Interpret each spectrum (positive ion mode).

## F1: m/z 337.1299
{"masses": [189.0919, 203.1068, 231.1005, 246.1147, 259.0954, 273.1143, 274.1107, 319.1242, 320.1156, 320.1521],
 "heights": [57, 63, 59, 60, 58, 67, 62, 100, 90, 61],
 "ann": ["C12H13O2+", "C13H15O2+", "", "", "", "C16H17O4+ (CH2O2 + H2O lost)", "", "", "", ""]}
What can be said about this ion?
Ion formula probably C17H21O7+. tR 4.7 min.

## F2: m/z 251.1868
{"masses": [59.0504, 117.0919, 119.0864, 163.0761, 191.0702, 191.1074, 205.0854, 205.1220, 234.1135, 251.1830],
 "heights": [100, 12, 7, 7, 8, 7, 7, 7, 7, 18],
 "ann": ["C3H7O+", "C6H13O2+", "C9H11+", "", "", "", "", "", "", ""]}
Which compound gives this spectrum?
Tentatively Tetrapropylene glycol, CC(O)COC(C)COC(C)COC(C)CO (C12H26O5, [M+H]+). Likely class: Organooxygen compounds. tR 5.1 min.
Candidates for C12H26O5 [M+H]+, with the chance of each: Tetrapropylene glycol, CC(O)COC(C)COC(C)COC(C)CO (0.51) | not listed (0.49)

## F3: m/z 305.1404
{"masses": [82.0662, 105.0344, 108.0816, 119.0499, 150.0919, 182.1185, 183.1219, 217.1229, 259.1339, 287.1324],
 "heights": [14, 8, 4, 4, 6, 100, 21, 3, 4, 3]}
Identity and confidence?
C17H21O5+; most likely C17H20O5 as [M+H]+. No structure assigned. Some main peaks are unassigned, so the spectrum may be mixed. tR 5.4 min.

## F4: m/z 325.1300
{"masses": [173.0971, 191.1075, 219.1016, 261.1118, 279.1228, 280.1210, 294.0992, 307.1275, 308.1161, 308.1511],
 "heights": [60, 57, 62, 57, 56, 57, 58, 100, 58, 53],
 "ann": ["C12H13O+", "C12H15O2+", "C13H15O3+", "", "C15H19O5+ (CH2O2 lost)", "", "", "", "", ""]}
Identity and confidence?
C16H21O7+; most likely C16H20O7 as [M+H]+. No structure assigned. tR 4.8 min.

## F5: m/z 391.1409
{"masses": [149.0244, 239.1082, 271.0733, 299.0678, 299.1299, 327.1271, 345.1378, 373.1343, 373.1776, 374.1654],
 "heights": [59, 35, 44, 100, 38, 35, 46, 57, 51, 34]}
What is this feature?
No confident match or formula. tR 4.7 min.

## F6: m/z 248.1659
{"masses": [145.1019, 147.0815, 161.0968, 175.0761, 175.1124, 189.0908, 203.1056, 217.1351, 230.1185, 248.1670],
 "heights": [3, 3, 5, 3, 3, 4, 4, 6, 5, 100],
 "ann": ["C11H13+", "C10H11O+", "C11H13O+ (C4H9NO lost)", "C11H11O2+ (C4H11N lost)", "C12H15O+ (C3H7NO lost)", "", "", "", "", "C15H22NO2+ (precursor)"]}
Annotation?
The ion is C15H22NO2+. tR 4.5 min.

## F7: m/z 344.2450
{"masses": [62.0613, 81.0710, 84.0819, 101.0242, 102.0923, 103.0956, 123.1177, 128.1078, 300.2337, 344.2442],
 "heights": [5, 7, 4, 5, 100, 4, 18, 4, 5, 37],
 "ann": ["C2H8NO+", "C6H9+", "C5H10N+", "C4H5O3+", "C5H12NO+", "", "C9H15+", "C7H14NO+", "", "C18H34NO5+ (precursor)"]}
Which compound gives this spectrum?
C18H34NO5+; most likely C18H33NO5 as [M+H]+. No structure assigned. tR 5.4 min.

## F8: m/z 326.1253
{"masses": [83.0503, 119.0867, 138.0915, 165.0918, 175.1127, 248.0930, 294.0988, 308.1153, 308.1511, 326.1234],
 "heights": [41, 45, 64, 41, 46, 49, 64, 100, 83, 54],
 "ann": ["C5H7O+", "C9H11+", "C8H12NO+", "C10H13O2+", "C12H15O+", "C13H14NO4+ (C2H6O3 lost)", "C14H16NO6+ (CH4O lost)", "C15H18NO6+ (H2O lost)", "", "C15H20NO7+ (precursor)"]}
Annotation?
C15H20NO7+; most likely C15H19NO7 as [M+H]+. No structure assigned. tR 4.8 min.

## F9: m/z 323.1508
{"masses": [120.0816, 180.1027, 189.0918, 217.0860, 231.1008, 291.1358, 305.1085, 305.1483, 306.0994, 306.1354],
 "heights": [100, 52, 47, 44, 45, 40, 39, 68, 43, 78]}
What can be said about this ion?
Fragments with one fitting formula: 120.0816 C8H10N+. Often a marker: 120.0816 (phenylalanine immonium); isomers are possible. tR 4.8 min.

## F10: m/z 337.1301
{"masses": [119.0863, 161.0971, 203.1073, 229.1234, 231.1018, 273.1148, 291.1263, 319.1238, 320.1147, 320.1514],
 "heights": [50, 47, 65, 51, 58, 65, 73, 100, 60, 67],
 "ann": ["C9H11+", "C11H13O+", "C13H15O2+", "C15H17O2+", "C14H15O3+", "C16H17O4+ (CH2O2 + H2O lost)", "", "", "", ""]}
What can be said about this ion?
C17H21O7+; most likely C17H20O7 as [M+H]+. No structure assigned. tR 4.9 min.

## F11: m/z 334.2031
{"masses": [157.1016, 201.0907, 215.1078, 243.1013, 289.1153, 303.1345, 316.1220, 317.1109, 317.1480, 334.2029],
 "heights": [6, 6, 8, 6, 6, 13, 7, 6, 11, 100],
 "ann": ["C12H13+", "", "C14H15O2+", "", "", "", "", "", "", "C19H28NO4+ (precursor)"]}
Annotation?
Ion formula probably C19H28NO4+. tR 4.7 min.

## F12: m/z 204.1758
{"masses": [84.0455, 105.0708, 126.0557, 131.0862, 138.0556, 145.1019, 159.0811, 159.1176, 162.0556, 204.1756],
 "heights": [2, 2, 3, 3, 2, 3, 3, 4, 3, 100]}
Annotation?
The ion is C14H22N+. tR 5.4 min.

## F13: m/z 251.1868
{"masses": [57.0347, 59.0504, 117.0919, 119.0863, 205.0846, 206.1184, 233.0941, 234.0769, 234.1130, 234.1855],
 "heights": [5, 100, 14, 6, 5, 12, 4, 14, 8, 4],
 "ann": ["C3H5O+", "C3H7O+", "C6H13O2+", "C9H11+", "", "", "", "", "", ""]}
Identity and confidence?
Tentatively Tetrapropylene glycol, CC(O)COC(C)COC(C)COC(C)CO (C12H26O5, [M+H]+). Likely class: Organooxygen compounds. tR 4.7 min.
Candidates for C12H26O5 [M+H]+, with the chance of each: Tetrapropylene glycol, CC(O)COC(C)COC(C)COC(C)CO (0.51) | CC(O)COC(C)COCC(C)OCC(C)O (0.07) | not listed (0.42)

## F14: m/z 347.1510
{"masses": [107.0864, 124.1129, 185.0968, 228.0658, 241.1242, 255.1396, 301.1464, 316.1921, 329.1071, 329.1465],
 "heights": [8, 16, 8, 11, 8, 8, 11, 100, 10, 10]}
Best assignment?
C19H23O6+; most likely C19H22O6 as [M+H]+. No structure assigned. tR 5.0 min.

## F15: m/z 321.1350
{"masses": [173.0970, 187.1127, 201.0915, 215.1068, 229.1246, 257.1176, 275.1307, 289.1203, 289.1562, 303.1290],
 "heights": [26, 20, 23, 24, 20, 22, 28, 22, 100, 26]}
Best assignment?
Mass differences fit CH2O2 to 275.1307, CH2O2 + H2O to 257.1176. tR 5.2 min.

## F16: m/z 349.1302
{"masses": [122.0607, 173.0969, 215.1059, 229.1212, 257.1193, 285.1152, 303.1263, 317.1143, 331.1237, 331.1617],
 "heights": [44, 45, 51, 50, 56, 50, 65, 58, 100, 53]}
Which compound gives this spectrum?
C18H21O7+; most likely C18H20O7 as [M+H]+. No structure assigned. tR 4.9 min.

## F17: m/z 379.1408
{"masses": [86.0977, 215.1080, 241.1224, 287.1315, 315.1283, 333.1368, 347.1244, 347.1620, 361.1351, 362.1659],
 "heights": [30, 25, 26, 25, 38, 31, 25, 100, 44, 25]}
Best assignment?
Mass differences fit CH2O2 to 333.1368. Fragments with one fitting formula: 86.0977 C5H12N+. Often a marker: 86.0977 (leucine or isoleucine immonium); isomers are possible. tR 4.8 min.

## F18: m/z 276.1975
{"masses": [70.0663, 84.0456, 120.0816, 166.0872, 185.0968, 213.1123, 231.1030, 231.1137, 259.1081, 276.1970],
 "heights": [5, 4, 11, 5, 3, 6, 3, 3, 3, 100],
 "ann": ["C4H8N+", "C4H6NO+", "C8H10N+", "C9H12NO2+", "", "", "", "", "", "C17H26NO2+ (precursor)"]}
What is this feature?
[M+H]+ of C17H25NO2; probably CCCCCC=CCNC(Cc1ccccc1)C(=O)O or a near isomer. tR 4.6 min.
Candidates for C17H25NO2 [M+H]+, with the chance of each: CCCCCC=CCNC(Cc1ccccc1)C(=O)O (0.41) | not listed (0.59)

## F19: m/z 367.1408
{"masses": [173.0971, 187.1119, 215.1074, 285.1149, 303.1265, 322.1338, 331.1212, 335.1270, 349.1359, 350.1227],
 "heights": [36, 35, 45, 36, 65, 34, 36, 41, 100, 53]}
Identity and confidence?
Mass differences fit 2 H2O to 331.1212. tR 4.7 min.

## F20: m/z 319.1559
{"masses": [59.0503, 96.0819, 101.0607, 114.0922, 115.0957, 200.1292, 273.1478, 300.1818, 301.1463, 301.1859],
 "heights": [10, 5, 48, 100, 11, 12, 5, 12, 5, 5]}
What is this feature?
The ion is C18H23O5+. A better scan would help confirm this. Some main peaks are unassigned, so the spectrum may be mixed. tR 5.6 min.

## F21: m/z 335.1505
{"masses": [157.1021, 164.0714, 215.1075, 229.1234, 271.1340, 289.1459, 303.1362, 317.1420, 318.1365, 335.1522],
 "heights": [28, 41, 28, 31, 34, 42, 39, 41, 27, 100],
 "ann": ["C12H13+", "", "C14H15O2+", "C15H17O2+", "C17H19O3+ (CH2O2 + H2O lost)", "C17H21O4+ (CH2O2 lost)", "", "C18H21O5+ (H2O lost)", "", "C18H23O6+ (precursor)"]}
Annotation?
C18H23O6+; most likely C18H22O6 as [M+H]+. No structure assigned. tR 5.5 min.

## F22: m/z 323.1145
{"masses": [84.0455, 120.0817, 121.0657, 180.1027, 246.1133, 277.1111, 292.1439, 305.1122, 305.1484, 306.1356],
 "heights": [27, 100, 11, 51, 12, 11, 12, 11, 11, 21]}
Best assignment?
Fragments with one fitting formula: 121.0657 C8H9O+, 120.0817 C8H10N+, 84.0455 C4H6NO+. Often a marker: 120.0817 (phenylalanine immonium), 84.0455 (glutamate or glutamine fragment); isomers are possible. tR 4.6 min.

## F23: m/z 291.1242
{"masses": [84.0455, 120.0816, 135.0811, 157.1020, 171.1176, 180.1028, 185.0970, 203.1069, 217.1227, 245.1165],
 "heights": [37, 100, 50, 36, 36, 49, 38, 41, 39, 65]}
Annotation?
Mass differences fit C2H2O3 to 217.1227. Fragments with one fitting formula: 171.1176 C13H15+, 157.1020 C12H13+, 120.0816 C8H10N+, 84.0455 C4H6NO+. Often a marker: 120.0816 (phenylalanine immonium), 84.0455 (glutamate or glutamine fragment); isomers are possible. tR 5.5 min.

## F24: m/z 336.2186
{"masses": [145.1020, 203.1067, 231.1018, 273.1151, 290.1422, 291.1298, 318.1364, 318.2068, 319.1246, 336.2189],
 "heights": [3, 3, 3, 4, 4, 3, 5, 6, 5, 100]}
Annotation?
Ion formula probably C19H30NO4+. tR 4.7 min.

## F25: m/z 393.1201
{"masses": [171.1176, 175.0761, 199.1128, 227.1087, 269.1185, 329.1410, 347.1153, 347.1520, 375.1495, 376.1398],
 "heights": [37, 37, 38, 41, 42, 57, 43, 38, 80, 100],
 "ann": ["C13H15+", "C11H11O2+", "C14H15O+", "C15H15O2+", "C17H17O3+", "", "C18H19O7+ (CH2O2 lost)", "", "", ""]}
Best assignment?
Ion formula probably C19H21O9+. May be an in-source fragment. tR 4.9 min.

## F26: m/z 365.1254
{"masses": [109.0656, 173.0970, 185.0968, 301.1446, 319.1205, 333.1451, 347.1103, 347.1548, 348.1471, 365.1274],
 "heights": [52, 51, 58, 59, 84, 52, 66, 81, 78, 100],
 "ann": ["C7H9O+", "C12H13O+", "C13H13O+", "", "C17H19O6+ (CH2O2 lost)", "", "", "", "", "C18H21O8+ (precursor)"]}
What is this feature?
Ion formula probably C18H21O8+. tR 5.0 min.

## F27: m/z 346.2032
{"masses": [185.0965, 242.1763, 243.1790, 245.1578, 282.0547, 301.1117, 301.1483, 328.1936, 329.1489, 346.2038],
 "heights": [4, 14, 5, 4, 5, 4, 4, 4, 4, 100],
 "ann": ["C13H13O+", "C13H24NO3+", "", "", "", "", "", "C20H26NO3+ (H2O lost)", "", "C20H28NO4+ (precursor)"]}
Best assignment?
Ion formula probably C20H28NO4+. tR 4.7 min.

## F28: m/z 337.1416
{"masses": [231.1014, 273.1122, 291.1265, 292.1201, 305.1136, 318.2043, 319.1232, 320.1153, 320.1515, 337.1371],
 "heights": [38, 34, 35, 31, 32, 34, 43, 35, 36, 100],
 "ann": ["", "", "", "C15H18NO5+ (CH3NO lost)", "C15H17N2O5+ (CH4O lost)", "", "", "C16H18NO6+ (NH3 lost)", "", ""]}
What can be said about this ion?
The ion is C16H21N2O6+. A better scan would help confirm this. tR 4.7 min.

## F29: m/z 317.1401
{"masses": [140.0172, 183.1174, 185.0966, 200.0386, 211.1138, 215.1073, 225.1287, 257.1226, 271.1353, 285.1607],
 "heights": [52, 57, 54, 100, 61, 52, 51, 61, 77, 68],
 "ann": ["", "C14H15+", "C13H13O+", "", "C15H15O+", "C14H15O2+", "C16H17O+ (C2H4O4 lost)", "", "C17H19O3+ (CH2O2 lost)", ""]}
Which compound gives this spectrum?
The ion is C18H21O5+. tR 5.4 min.

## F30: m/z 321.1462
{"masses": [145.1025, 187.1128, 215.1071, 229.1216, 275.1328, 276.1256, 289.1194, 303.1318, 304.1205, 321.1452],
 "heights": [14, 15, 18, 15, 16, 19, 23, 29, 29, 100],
 "ann": ["C11H13+", "C13H15O+", "C14H15O2+", "", "", "C15H18NO4+ (CH3NO lost)", "C15H17N2O4+ (CH4O lost)", "", "C16H18NO5+ (NH3 lost)", "C16H21N2O5+ (precursor)"]}
Annotation?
Ion formula probably C16H21N2O5+. A better scan would help confirm this. tR 4.5 min.
Candidates for C16H20N2O5 [M+H]+, with the chance of each: Cn1c(O)c(C=C2CC3(CCCCC3)OC2=O)c(=O)n(C)c1=O (0.14) | CC1CCC2C(OC(=O)C23CCN=N3)C(C)(O)C12C=CC(=O)O2 (0.05) | not listed (0.81)

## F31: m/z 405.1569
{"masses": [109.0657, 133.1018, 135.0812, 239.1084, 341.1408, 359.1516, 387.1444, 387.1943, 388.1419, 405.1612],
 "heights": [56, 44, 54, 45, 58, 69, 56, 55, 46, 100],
 "ann": ["C7H9O+", "", "", "C16H15O2+", "C20H21O5+ (CH2O2 + H2O lost)", "C20H23O6+ (CH2O2 lost)", "C21H23O7+ (H2O lost)", "", "", "C21H25O8+ (precursor)"]}
Which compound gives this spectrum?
C21H25O8+; most likely C21H24O8 as [M+H]+. No structure assigned. tR 5.4 min.

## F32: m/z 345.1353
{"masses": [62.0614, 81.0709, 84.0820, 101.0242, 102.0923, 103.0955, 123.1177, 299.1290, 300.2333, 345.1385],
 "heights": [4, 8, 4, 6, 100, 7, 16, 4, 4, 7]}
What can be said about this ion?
Ion formula probably C19H21O6+. A better scan would help confirm this. Some main peaks are unassigned, so the spectrum may be mixed. tR 5.4 min.

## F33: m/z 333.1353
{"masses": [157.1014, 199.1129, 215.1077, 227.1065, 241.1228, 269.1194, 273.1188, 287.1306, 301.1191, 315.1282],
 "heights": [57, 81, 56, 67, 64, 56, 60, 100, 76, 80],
 "ann": ["C12H13+", "C14H15O+", "C14H15O2+", "", "C16H17O2+ (C2H4O4 lost)", "C17H17O3+ (CH2O2 + H2O lost)", "", "C17H19O4+ (CH2O2 lost)", "", ""]}
Identity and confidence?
C18H21O6+; most likely C18H20O6 as [M+H]+. No structure assigned. tR 5.0 min.

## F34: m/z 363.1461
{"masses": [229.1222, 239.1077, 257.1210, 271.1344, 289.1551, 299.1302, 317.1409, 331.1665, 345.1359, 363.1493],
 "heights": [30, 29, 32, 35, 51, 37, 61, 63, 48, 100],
 "ann": ["", "C16H15O2+", "", "C17H19O3+ (C2H4O4 lost)", "", "C18H19O4+ (CH2O2 + H2O lost)", "C18H21O5+ (CH2O2 lost)", "", "C19H21O6+ (H2O lost)", "C19H23O7+ (precursor)"]}
What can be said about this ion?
C19H23O7+; most likely C19H22O7 as [M+H]+. No structure assigned. tR 5.5 min.

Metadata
Source given for the study: environmental samples
Study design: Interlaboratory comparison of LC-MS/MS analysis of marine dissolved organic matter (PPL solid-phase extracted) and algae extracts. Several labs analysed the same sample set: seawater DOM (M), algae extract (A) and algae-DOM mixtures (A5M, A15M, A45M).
Material: algae extract 45% in marine DOM
Method: laboratory 12
Extract: PPL solid-phase extraction
Title: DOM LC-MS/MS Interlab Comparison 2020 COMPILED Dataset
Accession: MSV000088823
